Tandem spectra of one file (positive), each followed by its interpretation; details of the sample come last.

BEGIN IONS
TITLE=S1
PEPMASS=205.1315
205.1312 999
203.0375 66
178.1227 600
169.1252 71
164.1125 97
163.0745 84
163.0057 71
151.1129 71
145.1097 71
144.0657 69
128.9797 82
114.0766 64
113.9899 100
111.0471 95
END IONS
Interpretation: The ion is C10H18N2NaO+. Another ion of the same compound would help confirm this. It comes off at 260 s.

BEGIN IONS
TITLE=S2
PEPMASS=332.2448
332.2445 999 C17H34NO5+ precursor
314.0769 32
273.1677 43
272.1151 26
255.1611 30
224.1114 25
201.1285 33 C14H17O+
189.0892 60
173.1310 25
151.0813 28
145.0502 131 C6H9O4+
135.1150 28
128.0727 30
85.0287 320 C4H5O2+
END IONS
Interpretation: The ion is C17H34NO5+. This scan alone may not settle the call. It comes off at 277 s.

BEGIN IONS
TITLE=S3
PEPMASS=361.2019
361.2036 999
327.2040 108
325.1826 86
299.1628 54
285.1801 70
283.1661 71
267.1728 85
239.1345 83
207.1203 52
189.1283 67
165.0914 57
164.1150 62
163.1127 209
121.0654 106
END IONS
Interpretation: C21H29O5+; most likely C21H28O5 as [M+H]+. No structure assigned. It comes off at 273 s.

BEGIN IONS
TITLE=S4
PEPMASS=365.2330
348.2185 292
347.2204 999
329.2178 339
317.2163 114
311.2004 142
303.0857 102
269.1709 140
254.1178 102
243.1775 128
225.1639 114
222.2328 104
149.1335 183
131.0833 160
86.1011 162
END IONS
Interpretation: The ion is C21H33O5+. Some main peaks are unassigned, so the spectrum may be mixed. It comes off at 263 s.

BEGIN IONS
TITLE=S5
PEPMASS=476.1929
476.1937 999 C24H30NO9+ precursor
302.1653 75
301.1747 77
300.1596 536 C18H22NO3+
216.0738 72
215.0703 413 C13H11O3+
197.0612 81
194.0789 58
187.0739 84
169.0663 217
142.0742 62
141.0695 215 C11H9+
112.0759 290 C6H10NO+
86.0960 64 C5H12N+
END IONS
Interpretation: Ion formula probably C24H30NO9+. This scan alone may not settle the call. It comes off at 276 s.

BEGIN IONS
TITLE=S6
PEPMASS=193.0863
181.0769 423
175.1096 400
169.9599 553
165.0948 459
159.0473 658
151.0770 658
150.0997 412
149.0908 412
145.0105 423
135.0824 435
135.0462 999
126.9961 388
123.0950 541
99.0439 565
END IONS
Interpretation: The ion is C11H13O3+. This scan alone may not settle the call. Some main peaks are unassigned, so the spectrum may be mixed. It comes off at 274 s.

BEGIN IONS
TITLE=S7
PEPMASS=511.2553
493.2439 91 C26H37O9+
336.2279 184
335.2249 403
318.2117 144
317.2130 580 C20H29O3+
300.2069 205
299.2017 999 C20H27O2+
272.2116 131
271.2061 270 C19H27O+
254.1954 98
253.1991 183
219.1356 81
161.1298 81
141.0201 91
END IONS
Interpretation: The ion is C26H39O10+. This scan alone may not settle the call. It comes off at 259 s.

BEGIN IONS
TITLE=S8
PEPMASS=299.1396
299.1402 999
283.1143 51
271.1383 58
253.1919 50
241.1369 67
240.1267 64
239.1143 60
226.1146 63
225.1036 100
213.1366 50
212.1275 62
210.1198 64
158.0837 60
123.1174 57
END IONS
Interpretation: Ion formula probably C17H19N2O3+. It comes off at 259 s.

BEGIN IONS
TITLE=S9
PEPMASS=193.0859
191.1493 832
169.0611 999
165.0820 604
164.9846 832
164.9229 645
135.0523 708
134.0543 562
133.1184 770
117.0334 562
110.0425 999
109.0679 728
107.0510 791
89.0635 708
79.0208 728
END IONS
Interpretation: The ion is C11H13O3+. This scan alone may not settle the call. Some main peaks are unassigned, so the spectrum may be mixed. It comes off at 276 s.

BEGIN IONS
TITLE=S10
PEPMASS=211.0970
211.0972 306 C11H15O4+ precursor
194.0909 79
193.0870 999 C11H13O3+
166.0955 54
165.0915 450 C10H13O2+
152.0792 54
151.0759 602 C9H11O2+
121.0652 39
END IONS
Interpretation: [M+H]+ of C11H14O4; a weak lead is 3-(3,5-dimethoxyphenyl)propanoic acid, COc1cc(CCC(=O)O)cc(OC)c1 or something close to it. Class: Phenylpropanoic acids. It comes off at 268 s.
Possible structures for C11H14O4 [M+H]+ (probability): 3-(3,5-dimethoxyphenyl)propanoic acid, COc1cc(CCC(=O)O)cc(OC)c1 0.29; other 0.71

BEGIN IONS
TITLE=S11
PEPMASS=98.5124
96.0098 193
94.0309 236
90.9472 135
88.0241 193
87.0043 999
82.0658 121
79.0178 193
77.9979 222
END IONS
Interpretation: No formula scored well. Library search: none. It comes off at 257 s.

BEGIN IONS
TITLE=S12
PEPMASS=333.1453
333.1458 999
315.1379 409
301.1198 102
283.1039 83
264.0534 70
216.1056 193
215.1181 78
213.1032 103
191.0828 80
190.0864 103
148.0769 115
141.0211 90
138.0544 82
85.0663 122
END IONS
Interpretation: The ion is C17H21N2O5+. This scan alone may not settle the call. It comes off at 257 s.

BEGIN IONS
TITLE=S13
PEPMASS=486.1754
486.1683 180
484.2392 149
465.3034 88
341.2632 152
341.2395 112
311.1525 211 C19H21NO3+•
310.1433 999 C17H21NNaO3+
309.2029 101
269.0240 108
227.0060 93
192.8777 88
141.0221 105
121.0682 90
102.0892 105
END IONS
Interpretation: Ion formula probably C23H29NNaO9+. Another ion of the same compound would help confirm this. It comes off at 273 s.

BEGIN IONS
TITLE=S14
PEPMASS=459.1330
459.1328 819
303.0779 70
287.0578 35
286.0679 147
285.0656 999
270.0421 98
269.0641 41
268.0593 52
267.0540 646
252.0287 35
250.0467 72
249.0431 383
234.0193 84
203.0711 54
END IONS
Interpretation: Tentative formulas, best first: C21H23N4O6S+, score 0.13. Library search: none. It comes off at 269 s.

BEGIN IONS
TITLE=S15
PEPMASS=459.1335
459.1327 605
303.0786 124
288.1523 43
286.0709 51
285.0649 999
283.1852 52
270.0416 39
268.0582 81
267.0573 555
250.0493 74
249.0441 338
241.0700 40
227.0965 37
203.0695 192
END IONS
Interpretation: Tentative formulas, best first: C21H23N4O6S+, score 0.36. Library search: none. It comes off at 270 s.

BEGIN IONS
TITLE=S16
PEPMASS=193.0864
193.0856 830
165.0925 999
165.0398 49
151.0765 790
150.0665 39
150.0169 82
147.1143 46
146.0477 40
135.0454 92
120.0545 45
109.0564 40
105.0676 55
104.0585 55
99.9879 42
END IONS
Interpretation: The ion is C11H13O3+. Another ion of the same compound would help confirm this. It comes off at 267 s.

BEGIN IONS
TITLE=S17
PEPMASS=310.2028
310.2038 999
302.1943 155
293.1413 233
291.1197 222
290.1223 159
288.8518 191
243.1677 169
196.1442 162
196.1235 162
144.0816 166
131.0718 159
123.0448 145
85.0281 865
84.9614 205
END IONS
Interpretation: The ion is C17H28NO4+. This scan alone may not settle the call. It comes off at 261 s.

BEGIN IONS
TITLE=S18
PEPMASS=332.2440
332.2441 999 C17H34NO5+ precursor
311.1505 31
307.1125 35
263.0497 37
241.2079 28
198.0971 28
187.0745 56
162.0421 30
135.1142 34
133.0657 36 C9H9O+
132.0822 28
107.0804 46
95.0847 32
85.0286 361 C4H5O2+
END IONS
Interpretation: Ion formula probably C17H34NO5+. It comes off at 278 s.

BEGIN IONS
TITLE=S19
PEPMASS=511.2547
511.2578 95 C26H39O10+ precursor
493.2399 78
336.2268 153
335.2234 555 C20H31O4+
318.2191 163 C20H30O3+•
317.2118 659 C20H29O3+
300.2063 244
299.2014 999 C20H27O2+
271.2057 256 C19H27O+
253.1962 208 C19H25+
219.1407 99
211.1495 70 C16H19+
173.1336 83 C13H17+
141.0190 154 C6H5O4+
END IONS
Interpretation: C26H39O10+; most likely C26H38O10 as [M+H]+. No structure assigned. It comes off at 260 s.

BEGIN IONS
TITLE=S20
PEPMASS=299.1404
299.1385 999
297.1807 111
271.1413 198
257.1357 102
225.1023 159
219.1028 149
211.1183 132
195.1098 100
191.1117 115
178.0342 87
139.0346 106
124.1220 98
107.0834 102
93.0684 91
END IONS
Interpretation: Ion formula probably C17H19N2O3+. This scan alone may not settle the call. It comes off at 266 s.

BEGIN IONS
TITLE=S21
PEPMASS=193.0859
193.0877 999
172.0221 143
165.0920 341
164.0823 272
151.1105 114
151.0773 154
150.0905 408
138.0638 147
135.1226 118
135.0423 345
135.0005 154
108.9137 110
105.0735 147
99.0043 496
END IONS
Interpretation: Ion formula probably C11H13O3+. Some main peaks are unassigned, so the spectrum may be mixed. It comes off at 266 s.

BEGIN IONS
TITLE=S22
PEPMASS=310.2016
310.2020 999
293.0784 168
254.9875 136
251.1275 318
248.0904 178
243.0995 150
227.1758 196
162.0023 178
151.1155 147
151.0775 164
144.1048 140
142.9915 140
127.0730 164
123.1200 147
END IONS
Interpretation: The ion is C17H28NO4+. Some main peaks are unassigned, so the spectrum may be mixed. It comes off at 265 s.

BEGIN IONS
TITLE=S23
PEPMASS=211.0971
211.0972 313 C11H15O4+ precursor
194.0902 84
193.0868 999 C11H13O3+
166.0950 44
165.0916 489 C10H13O2+
152.0791 52
151.0759 587 C9H11O2+
END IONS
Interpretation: [M+H]+ of C11H14O4; a weak lead is 3-(3,5-dimethoxyphenyl)propanoic acid, COc1cc(CCC(=O)O)cc(OC)c1 or something close to it. Class: Phenylpropanoic acids. It comes off at 270 s.
Possible structures for C11H14O4 [M+H]+ (probability): 3-(3,5-dimethoxyphenyl)propanoic acid, COc1cc(CCC(=O)O)cc(OC)c1 0.29; other 0.71

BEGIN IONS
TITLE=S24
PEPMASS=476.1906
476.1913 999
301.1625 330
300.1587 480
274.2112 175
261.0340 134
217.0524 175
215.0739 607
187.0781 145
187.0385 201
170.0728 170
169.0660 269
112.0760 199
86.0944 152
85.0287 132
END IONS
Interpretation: Ion formula probably C24H30NO9+. This scan alone may not settle the call. It comes off at 275 s.

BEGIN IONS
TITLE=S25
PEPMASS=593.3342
593.3338 785 C33H45N4O6+ precursor
469.2521 49
468.2502 146 C26H34N3O5+
345.1747 163
344.1736 999 C19H24N2O4+•
343.1654 585 C19H23N2O4+
285.1599 228 C17H21N2O2+
285.0622 57 C13H9N4O4+
271.1470 74
270.1306 63
269.1318 80
225.1346 55
211.1247 139
164.0691 71
END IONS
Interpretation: C33H45N4O6+; most likely C33H44N4O6 as [M+H]+. No structure assigned. Class: Tetrapyrroles and derivatives. It comes off at 271 s.
Possible structures for C33H44N4O6 [M+H]+ (probability): CCC1=C(C)C(=O)NC1CC1=NC(=Cc2[nH]c(CC3NC(=O)C(CC)C3C)c(C)c2CCC(=O)O)C(CCC(=O)O)=C1C (in silico) 0.12; CCC=C(C)C(Cc1[nH]c(C=C2N=C(CC3NC(=O)C(C)=C3CC)C(C)=C2CCC(=O)O)c(CCC(=O)O)c1C)NC=O 0.04; other 0.84

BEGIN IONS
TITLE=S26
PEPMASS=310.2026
310.2029 999 C17H28NO4+ precursor
285.0668 182
267.0575 56
249.0456 51
236.0895 62
193.0875 105
165.0902 60
151.0776 66
144.1081 68
121.1026 51
109.0653 68 C7H9O+
93.0717 83
85.0288 871 C4H5O2+
80.0567 51
END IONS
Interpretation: Ion formula probably C17H28NO4+. Class: Fatty Acyls. It comes off at 267 s.

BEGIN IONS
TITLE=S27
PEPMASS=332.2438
332.2444 999 C17H34NO5+ precursor
309.7003 24
297.2276 35
273.1713 35 C14H25O5+
255.1577 53
236.0359 20
179.0352 28
157.0997 23
145.1060 25
145.0517 67
144.1096 31
103.0392 51 C4H7O3+
85.0924 23
85.0286 259 C4H5O2+
END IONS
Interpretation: Ion formula probably C17H34NO5+. It comes off at 273 s.

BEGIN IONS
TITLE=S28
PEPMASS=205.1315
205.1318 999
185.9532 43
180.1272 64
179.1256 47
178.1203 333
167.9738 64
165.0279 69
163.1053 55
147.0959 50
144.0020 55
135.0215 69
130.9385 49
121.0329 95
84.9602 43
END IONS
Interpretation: The ion is C10H18N2NaO+. Another ion of the same compound would help confirm this. It comes off at 264 s.

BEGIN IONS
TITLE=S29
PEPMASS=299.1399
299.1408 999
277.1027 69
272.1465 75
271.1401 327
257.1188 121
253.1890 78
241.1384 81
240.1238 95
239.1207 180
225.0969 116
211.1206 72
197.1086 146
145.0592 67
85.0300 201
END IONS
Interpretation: The ion is C17H19N2O3+. This scan alone may not settle the call. It comes off at 257 s.

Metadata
Species: Homo sapiens
Instrument: maXis 4G
Preparation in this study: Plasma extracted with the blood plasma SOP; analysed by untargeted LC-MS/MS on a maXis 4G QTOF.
Clinical group: healthy
Material: blood plasma
Project: Nobel twin study blood plasma
Keywords: blood, serum, twins, NAFLD, Cirrhosis
